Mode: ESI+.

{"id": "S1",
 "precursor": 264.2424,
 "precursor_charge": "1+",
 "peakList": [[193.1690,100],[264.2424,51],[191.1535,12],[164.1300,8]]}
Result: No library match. Formula candidates: C16H30N3+, score 0.52. If right, neutral C16H29N3, [M+H]+. If C16H30N3+: main product ions: 193.1690 C12H21N2+, 191.1535 C12H19N2+. Eluted at 59 s.

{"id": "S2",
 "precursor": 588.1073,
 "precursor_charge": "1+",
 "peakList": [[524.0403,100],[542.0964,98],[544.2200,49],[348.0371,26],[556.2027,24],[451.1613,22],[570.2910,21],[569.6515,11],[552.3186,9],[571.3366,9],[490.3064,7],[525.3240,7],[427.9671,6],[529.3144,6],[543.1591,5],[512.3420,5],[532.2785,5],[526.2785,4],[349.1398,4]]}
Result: The ion is C17H28N5O14P2+. This scan alone may not settle the call. Some main peaks are unassigned, so the spectrum may be mixed. Eluted at 162 s.

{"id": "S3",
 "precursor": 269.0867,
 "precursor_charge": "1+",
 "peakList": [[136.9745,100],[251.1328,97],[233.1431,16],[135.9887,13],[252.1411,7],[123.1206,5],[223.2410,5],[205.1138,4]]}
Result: The ion is C10H13N4O5+. This scan alone may not settle the call. Some main peaks are unassigned, so the spectrum may be mixed. Eluted at 179 s.

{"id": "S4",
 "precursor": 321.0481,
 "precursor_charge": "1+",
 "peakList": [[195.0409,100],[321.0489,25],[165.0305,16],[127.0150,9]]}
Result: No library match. Formula candidates: C8H19O9P2+, score 0.82; C14H15ClNaO5+, score 0.15. If right, neutral C8H18O9P2, [M+H]+. If C8H19O9P2+: assigned ions: 195.0409 C6H12O5P+, 165.0305 C5H10O4P+, 127.0150 C2H8O4P+. Eluted at 196 s.

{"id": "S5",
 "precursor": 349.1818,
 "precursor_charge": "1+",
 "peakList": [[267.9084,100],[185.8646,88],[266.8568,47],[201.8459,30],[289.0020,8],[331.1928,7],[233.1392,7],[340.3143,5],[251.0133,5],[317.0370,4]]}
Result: Tentative composition C14H30NaO8+. Another ion of the same compound would help confirm this. Some main peaks are unassigned, so the spectrum may be mixed. Eluted at 203 s.

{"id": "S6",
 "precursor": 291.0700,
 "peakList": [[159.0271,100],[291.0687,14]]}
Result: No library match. Formula candidates: C12H11N4O5+, score 0.14. Eluted at 267 s.

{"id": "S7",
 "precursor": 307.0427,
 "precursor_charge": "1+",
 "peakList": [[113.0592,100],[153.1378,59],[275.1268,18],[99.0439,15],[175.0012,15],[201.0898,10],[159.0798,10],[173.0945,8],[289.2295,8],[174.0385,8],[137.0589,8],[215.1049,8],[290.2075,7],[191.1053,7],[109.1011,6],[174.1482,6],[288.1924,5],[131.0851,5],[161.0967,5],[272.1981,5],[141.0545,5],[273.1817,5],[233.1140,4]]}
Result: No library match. Formula: undetermined. Neutral losses: C5H8O4 to 175.0012. Fragments with one fitting formula: 113.0592 C6H9O2+, 99.0439 C5H7O2+. Eluted at 279 s.

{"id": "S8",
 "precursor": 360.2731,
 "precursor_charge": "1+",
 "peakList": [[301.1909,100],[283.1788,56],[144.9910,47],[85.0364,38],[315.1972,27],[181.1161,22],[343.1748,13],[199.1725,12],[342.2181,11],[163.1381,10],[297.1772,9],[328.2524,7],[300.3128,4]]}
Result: Tentative composition C19H38NO5+. This scan alone may not settle the call. Some main peaks are unassigned, so the spectrum may be mixed. Eluted at 312 s.

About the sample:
Organism or sample type: Mus musculus
MS platform: LTQ Orbitrap Velos
Preparation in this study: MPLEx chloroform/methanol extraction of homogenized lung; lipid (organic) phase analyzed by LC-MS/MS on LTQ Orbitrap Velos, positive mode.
This injection: time: 4 days; treatment: mock infection (PBS); method: lipidomics LC-MS/MS positive mode, LTQ Orbitrap Velos; material: lung
Study: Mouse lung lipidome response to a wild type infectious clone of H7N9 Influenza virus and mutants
